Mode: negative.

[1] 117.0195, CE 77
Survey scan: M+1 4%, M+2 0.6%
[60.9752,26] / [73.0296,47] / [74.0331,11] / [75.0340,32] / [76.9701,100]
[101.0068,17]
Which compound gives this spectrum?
Likely formula C4H6O4 ([M-H]-, ion C4H5O4-). Much of the strong signal is not assigned to this ion. Retention 724 s.

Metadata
Mass spectrometer: Thermo Orbitrap Exploris 240
Run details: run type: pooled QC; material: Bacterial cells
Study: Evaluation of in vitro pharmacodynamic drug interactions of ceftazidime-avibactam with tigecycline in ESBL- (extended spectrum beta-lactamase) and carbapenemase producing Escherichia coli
